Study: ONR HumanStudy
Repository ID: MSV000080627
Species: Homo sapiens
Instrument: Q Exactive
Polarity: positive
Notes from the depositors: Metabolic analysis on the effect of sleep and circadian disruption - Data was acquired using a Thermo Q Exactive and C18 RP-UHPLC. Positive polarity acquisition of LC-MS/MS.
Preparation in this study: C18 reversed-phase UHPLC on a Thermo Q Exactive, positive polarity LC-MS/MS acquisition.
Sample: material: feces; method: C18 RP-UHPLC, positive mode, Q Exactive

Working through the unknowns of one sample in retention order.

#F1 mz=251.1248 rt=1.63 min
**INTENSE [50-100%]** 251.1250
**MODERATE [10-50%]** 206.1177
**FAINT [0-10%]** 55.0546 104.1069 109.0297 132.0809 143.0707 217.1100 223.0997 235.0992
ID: Ion formula probably C12H20NaO4+. A better scan would help confirm this.

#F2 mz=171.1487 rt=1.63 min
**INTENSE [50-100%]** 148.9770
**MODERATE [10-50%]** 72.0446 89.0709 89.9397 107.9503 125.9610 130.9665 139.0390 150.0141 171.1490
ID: Ion formula probably C9H19N2O+. Much of the strong signal is not assigned to this ion.

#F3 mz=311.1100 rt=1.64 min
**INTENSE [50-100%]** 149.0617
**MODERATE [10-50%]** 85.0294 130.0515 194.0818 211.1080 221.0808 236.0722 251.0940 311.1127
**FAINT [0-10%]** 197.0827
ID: Ion formula probably C15H19O7+. A better scan would help confirm this.

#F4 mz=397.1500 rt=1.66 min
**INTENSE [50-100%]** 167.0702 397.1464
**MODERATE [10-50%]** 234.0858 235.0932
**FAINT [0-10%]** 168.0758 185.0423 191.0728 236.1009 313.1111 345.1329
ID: [M+Na]+ of C17H26O9; a weak lead is Dihydrosyringin, COc1cc(CCCO)cc(OC)c1OC1OC(CO)C(O)C(O)C1O or something close to it.
Ranked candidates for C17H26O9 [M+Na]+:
Dihydrosyringin, COc1cc(CCCO)cc(OC)c1OC1OC(CO)C(O)C(O)C1O 0.41
none of these 0.59
Peak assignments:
167.0702 = C9H11O3+
185.0423 = C6H10NaO5+
235.0932 = C11H16NaO4+
397.1464 = precursor

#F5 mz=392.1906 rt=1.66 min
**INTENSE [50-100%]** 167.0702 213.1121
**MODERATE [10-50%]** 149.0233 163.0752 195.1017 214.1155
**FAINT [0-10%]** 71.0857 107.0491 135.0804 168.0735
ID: [M+NH4]+ of C17H26O9; a weak lead is Dihydrosyringin, COc1cc(CCCO)cc(OC)c1OC1OC(CO)C(O)C(O)C1O or something close to it. Likely class: Organooxygen compounds.
Ranked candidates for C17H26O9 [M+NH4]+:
Dihydrosyringin, COc1cc(CCCO)cc(OC)c1OC1OC(CO)C(O)C(O)C1O 0.62
none of these 0.38
Peak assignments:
71.0857 = C5H11+
107.0491 = C7H7O+
135.0804 = C9H11O+
149.0233 = C8H5O3+
163.0752 = C10H11O2+
167.0702 = C9H11O3+
195.1017 = C11H15O3+
213.1121 = C11H17O4+

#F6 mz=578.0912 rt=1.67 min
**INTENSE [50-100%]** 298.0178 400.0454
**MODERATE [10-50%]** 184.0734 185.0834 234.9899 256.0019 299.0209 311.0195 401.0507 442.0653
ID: Ranked ion formulas (unconfirmed): C28H20NO13+, score 0.19; C25H24NO13S+, score 0.09.

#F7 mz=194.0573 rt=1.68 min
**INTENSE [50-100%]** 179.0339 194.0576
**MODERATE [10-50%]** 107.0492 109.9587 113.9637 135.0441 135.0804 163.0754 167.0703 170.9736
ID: Likely calcium adduct ion: CaC5H13N3ONa+.

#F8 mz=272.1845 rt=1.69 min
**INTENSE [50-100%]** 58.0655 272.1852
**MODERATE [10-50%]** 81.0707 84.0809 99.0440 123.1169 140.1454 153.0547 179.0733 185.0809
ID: Ion C14H26NO4+, likely [M+H]+ of C14H25NO4; structure open.
Ranked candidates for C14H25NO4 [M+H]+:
COC(=O)CCC(=O)OC1CC(C)(C)NC(C)(C)C1 0.14
CC1(C)CC(OC(=O)CCCC(=O)O)CC(C)(C)N1 0.07
CC(CC(=O)OC1CC(C)(C)NC(C)(C)C1)C(=O)O 0.03
none of these 0.76
Peak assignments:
58.0655 = C3H8N+
81.0707 = C6H9+
84.0809 = C5H10N+
99.0440 = C5H7O2+
123.1169 = C9H15+
185.0809 = C9H13O4+
272.1852 = precursor

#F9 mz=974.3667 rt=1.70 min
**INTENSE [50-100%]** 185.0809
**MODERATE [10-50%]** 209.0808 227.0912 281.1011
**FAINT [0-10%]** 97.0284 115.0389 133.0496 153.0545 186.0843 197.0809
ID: Ion formula probably C40H64NO26+.
Peak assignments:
97.0284 = C5H5O2+
115.0389 = C5H7O3+
133.0496 = C5H9O4+
153.0545 = C8H9O3+
185.0809 = C9H13O4+
197.0809 = C10H13O4+
209.0808 = C11H13O4+
227.0912 = C11H15O5+
281.1011 = C14H17O6+

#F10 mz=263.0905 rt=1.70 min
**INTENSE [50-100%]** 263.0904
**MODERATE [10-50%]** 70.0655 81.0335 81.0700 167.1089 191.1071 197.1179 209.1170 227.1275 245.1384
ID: Fragments with one fitting formula: 81.0700 C6H9+, 70.0655 C4H8N+.

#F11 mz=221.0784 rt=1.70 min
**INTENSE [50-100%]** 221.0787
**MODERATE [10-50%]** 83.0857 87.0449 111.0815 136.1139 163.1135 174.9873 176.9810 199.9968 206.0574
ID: Ion formula probably C10H14NaO4+.

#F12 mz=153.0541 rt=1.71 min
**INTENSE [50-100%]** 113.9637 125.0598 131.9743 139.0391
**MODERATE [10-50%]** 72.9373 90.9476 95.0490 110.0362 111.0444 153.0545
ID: Ion C8H9O3+, likely [M+H]+ of C8H8O3; structure open.
Ranked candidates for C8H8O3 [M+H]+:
Vanillin, COc1cc(C=O)ccc1O 0.12
Ortho-Vanillin, COc1cccc(C=O)c1O 0.12
2-Hydroxy-5-methoxybenzaldehyde, COc1ccc(O)c(C=O)c1 0.11
none of these 0.65
Peak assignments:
95.0490 = C6H7O+
111.0444 = C6H7O2+
125.0598 = C7H9O2+
139.0391 = C7H7O3+
153.0545 = precursor

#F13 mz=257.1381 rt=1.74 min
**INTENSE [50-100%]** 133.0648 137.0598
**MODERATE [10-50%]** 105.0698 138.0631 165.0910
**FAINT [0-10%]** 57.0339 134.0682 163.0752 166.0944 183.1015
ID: Tentatively 2-[4-(3-Hydroxypropyl)-2-methoxyphenoxy]-1,3-propanediol, COc1cc(CCCO)ccc1OC(CO)CO (C13H20O5, [M+H]+). Likely class: Phenol ethers.
Ranked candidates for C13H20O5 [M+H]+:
2-[4-(3-Hydroxypropyl)-2-methoxyphenoxy]-1,3-propanediol, COc1cc(CCCO)ccc1OC(CO)CO 0.64
none of these 0.36
Peak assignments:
57.0339 = C3H5O+
105.0698 = C8H9+
133.0648 = C9H9O+
137.0598 = C8H9O2+
163.0752 = C10H11O2+
165.0910 = C10H13O2+
183.1015 = C10H15O3+

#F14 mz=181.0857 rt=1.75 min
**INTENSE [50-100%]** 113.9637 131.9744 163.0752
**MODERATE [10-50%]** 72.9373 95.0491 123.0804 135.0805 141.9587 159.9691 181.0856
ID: Ion formula probably C10H13O3+. Much of the strong signal is not assigned to this ion.

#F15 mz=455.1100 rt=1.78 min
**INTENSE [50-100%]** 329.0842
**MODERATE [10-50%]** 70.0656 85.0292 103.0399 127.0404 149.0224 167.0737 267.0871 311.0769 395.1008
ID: Fragments with one fitting formula: 85.0292 C4H5O2+, 70.0656 C4H8N+.

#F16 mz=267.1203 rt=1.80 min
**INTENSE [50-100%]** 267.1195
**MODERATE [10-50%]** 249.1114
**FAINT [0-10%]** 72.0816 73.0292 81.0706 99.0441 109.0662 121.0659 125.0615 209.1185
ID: Ion C12H20NaO5+, likely [M+Na]+ of C12H20O5; structure open. A better scan would help confirm this.
Peak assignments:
73.0292 = C3H5O2+
81.0706 = C6H9+
99.0441 = C5H7O2+
121.0659 = C8H9O+
209.1185 = C12H17O3+
249.1114 = C12H18NaO4+
267.1195 = precursor

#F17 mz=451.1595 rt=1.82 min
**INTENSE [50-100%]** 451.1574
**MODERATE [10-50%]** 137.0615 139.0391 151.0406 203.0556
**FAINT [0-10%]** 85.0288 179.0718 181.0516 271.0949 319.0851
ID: Ion formula probably C22H27O10+. A better scan would help confirm this.
Ranked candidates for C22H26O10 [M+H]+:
COc1ccc(CCC(=O)c2ccc(OC3OC(CO)C(O)C(O)C3O)cc2O)cc1O 0.15
COc1ccc(COc2cc(O)cc(OC3OC(C)C(O)C(O)C3O)c2C(C)=O)cc1O 0.08
COc1cc(CCc2cc(O)cc(OC3OC(CO)C(O)C(O)C3O)c2)cc2c1OCO2 0.03
none of these 0.74
Peak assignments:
85.0288 = C4H5O2+
139.0391 = C7H7O3+
203.0556 = C8H11O6+
271.0949 = C16H15O4+
451.1574 = precursor

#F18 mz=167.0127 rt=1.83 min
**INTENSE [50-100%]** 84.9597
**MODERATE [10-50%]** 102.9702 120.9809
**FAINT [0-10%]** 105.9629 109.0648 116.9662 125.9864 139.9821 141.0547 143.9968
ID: Likely inorganic or metal-containing ion.

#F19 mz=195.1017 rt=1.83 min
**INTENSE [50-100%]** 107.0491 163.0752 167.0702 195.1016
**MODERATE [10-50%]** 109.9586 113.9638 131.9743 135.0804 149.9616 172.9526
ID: Ion C11H15O3+, likely [M+H]+ of C11H14O3; structure open.
Peak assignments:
107.0491 = C7H7O+
135.0804 = C9H11O+
163.0752 = C10H11O2+
167.0702 = C9H11O3+
195.1016 = precursor

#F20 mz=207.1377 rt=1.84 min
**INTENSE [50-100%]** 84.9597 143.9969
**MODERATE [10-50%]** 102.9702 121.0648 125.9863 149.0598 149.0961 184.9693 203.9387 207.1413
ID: Ion C13H19O2+, likely [M+H]+ of C13H18O2; structure open. Much of the strong signal is not assigned to this ion.

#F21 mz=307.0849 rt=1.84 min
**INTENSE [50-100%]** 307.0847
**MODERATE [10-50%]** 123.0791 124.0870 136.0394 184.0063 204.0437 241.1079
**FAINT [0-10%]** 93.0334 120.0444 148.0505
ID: [M+H]+ of C13H14N4O3S, probably Cc1cc(C)nc(NS(=O)(=O)c2ccc(NC=O)cc2)n1. Likely class: Benzene and substituted derivatives.
Ranked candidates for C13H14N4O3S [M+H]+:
Cc1cc(C)nc(NS(=O)(=O)c2ccc(NC=O)cc2)n1 0.73
none of these 0.27
Peak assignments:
93.0334 = C6H5O+
120.0444 = C7H6NO+ (piece *c1ccc(NC=O)cc1)
124.0870 = C6H10N3+ (piece *Nc1nc(C)cc(C)n1)
136.0394 = C7H6NO2+
148.0505 = C7H6N3O+
184.0063 = C7H6NO3S+ (piece *S(=O)(=O)c1ccc(NC=O)cc1)
204.0437 = C6H10N3O3S+
241.1079 = C13H13N4O+
307.0847 = precursor

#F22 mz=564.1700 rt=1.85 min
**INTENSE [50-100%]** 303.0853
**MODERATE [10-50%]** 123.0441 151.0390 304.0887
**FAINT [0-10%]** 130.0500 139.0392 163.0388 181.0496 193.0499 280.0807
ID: Ion formula probably C26H30NO13+.
Peak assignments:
123.0441 = C7H7O2+
130.0500 = C5H8NO3+
139.0392 = C7H7O3+
151.0390 = C8H7O3+
163.0388 = C9H7O3+
181.0496 = C9H9O4+
193.0499 = C10H9O4+
280.0807 = C13H14NO6+
303.0853 = C16H15O6+

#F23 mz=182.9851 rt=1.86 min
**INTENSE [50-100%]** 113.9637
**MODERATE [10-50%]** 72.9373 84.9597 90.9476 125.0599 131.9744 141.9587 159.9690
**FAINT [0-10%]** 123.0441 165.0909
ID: Likely inorganic or metal-containing ion.

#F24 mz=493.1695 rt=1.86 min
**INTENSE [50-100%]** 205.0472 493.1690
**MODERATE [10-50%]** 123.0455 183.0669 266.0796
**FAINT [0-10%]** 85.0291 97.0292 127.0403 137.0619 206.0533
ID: Ion C22H30NaO11+, likely [M+Na]+ of C22H30O11; structure open. A better scan would help confirm this.
Ranked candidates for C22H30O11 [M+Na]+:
COc1cc(C(O)C(CO)Oc2c(OC)cc(C(O)C(O)CO)cc2OC)cc(OC)c1O (in silico) 0.15
none of these 0.85
Peak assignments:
85.0291 = C4H5O2+
97.0292 = C5H5O2+
205.0472 = C9H10NaO4+
493.1690 = precursor

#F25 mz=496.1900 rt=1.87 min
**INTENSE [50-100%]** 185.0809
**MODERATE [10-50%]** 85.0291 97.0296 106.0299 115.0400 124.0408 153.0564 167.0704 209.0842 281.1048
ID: Fragments with one fitting formula: 97.0296 C5H5O2+, 85.0291 C4H5O2+.

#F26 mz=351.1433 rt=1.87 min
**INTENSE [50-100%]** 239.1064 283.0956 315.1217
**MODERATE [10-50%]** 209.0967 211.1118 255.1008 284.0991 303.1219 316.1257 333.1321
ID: Losses from the precursor: H2O to 333.1321, 2 H2O to 315.1217.

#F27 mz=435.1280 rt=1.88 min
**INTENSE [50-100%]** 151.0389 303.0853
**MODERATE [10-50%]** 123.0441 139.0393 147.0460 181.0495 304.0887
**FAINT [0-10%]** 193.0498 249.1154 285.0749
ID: Ion C21H23O10+, likely [M+H]+ of C21H22O10; structure open.
Ranked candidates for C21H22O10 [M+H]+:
OCC1OC2(Cc3c(cc(O)c4c3OC(c3ccc(O)c(O)c3)C(O)C4)O2)C(O)C1O 0.10
Oc1ccc(C2Oc3c(c(O)cc4c3CC3(OCC(O)C(O)C3O)O4)CC2O)cc1O 0.08
none of these 0.82
Peak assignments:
123.0441 = C7H7O2+
139.0393 = C7H7O3+
151.0389 = C8H7O3+
181.0495 = C9H9O4+
193.0498 = C10H9O4+
285.0749 = C16H13O5+
303.0853 = C16H15O6+

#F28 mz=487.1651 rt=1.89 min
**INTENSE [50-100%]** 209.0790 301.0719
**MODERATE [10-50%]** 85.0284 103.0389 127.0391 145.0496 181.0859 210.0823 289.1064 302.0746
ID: Fragments with one fitting formula: 103.0389 C4H7O3+, 85.0284 C4H5O2+.

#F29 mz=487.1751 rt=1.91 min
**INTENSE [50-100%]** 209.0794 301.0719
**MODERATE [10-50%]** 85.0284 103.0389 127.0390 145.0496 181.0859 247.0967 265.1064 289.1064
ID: Ion formula probably C20H32NaO12+. This ion alone may not settle the call.
Peak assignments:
85.0284 = C4H5O2+
103.0389 = C4H7O3+
127.0390 = C6H7O3+
145.0496 = C6H9O4+
181.0859 = C10H13O3+
247.0967 = C14H15O4+
289.1064 = C14H18NaO5+

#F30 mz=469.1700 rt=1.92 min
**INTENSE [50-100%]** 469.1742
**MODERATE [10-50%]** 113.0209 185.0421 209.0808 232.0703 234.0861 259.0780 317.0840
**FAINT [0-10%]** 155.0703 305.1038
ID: Unassigned.

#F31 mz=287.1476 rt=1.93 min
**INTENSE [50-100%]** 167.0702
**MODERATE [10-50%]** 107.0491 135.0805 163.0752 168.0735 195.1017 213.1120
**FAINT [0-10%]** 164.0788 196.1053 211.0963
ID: Ion C14H23O6+, likely [M+H]+ of C14H22O6; structure open.
Ranked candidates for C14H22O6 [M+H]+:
COc1cc(CCCO)cc(OC)c1OC(CO)CO 0.14
none of these 0.86
Peak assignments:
107.0491 = C7H7O+
135.0805 = C9H11O+
167.0702 = C9H11O3+
195.1017 = C11H15O3+
211.0963 = C11H15O4+
213.1120 = C11H17O4+

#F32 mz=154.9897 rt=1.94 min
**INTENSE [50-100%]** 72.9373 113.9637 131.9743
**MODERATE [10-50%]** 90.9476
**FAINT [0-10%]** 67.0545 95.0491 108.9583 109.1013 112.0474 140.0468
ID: Likely inorganic or metal-containing ion.

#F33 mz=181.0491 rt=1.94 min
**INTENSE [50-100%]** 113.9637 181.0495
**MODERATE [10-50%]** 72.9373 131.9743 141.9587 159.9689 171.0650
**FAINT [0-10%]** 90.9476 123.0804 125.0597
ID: The ion is C9H9O4+. May be an in-source fragment. Much of the strong signal is not assigned to this ion.

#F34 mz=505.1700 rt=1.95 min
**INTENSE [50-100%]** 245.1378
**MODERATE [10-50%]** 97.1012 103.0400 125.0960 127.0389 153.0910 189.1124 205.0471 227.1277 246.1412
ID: Ion formula probably C23H30NaO11+. A better scan would help confirm this.
Peak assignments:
97.1012 = C7H13+
103.0400 = C4H7O3+
125.0960 = C8H13O+
127.0389 = C6H7O3+
153.0910 = C9H13O2+
189.1124 = C9H17O4+
205.0471 = C9H10NaO4+
227.1277 = C12H19O4+
